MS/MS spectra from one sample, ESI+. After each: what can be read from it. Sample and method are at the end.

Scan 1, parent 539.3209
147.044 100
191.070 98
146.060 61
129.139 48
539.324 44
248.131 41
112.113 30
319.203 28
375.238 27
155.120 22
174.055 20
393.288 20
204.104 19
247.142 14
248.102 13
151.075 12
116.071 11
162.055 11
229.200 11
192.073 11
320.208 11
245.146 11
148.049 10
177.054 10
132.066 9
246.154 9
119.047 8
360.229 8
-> Likely formula C30H42N4O5 ([M+H]+, ion C30H43N4O5+). A better scan would help confirm this. tR 3.9 min.
Ranked candidates for C30H42N4O5 [M+H]+: 11% COc1ccc(C=CC(=O)N2CCCCNCCCNC(c3ccc(O)cc3)CC(=O)NCCC2)cc1OC (in silico); 89% other
Peak formulas, by exact mass: 112.113: C7H14N+; 116.071: C5H10NO2+; 129.139: C7H17N2+; 132.066: C5H10NO3+; 146.060: C9H8NO+; 147.044: C9H7O2+; 151.075: C9H11O2+; 162.055: C9H8NO2+; 174.055: C10H8NO2+; 177.054: C10H9O3+; 191.070: C11H11O3+; 248.102: C12H14N3O3+; 248.131: C17H16N2+•; 319.203: C18H27N2O3+; 360.229: C20H30N3O3+; 375.238: C20H31N4O3+; 539.324: precursor

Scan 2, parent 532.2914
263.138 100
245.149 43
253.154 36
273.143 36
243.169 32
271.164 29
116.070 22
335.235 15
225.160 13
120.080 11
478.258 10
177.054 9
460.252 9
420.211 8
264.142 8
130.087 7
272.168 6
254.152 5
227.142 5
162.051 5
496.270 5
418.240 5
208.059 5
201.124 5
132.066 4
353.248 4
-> Best ion formula, uncertain: C26H46NO8S+. A better scan would help confirm this. tR 3.9 min.

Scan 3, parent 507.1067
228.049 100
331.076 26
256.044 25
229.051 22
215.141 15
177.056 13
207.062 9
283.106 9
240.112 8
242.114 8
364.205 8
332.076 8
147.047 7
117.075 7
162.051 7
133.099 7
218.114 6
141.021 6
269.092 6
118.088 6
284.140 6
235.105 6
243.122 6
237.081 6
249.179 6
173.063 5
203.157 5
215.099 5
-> Losses from the precursor: C6H8O6 to 331.076. No formula scored well. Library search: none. tR 4.0 min.

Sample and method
Source: Mus musculus
Acquired on: maXis
Preparation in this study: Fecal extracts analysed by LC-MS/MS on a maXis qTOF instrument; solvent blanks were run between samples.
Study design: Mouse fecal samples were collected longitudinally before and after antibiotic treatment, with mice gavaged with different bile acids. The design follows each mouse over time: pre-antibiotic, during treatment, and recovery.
Method: maXis qTOF, LC-MS/MS
Treatment: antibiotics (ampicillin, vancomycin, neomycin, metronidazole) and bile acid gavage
Material: feces
Time: 24 hours
Study: Antibiotic Mice Gavage Fecal Longitudinal Study
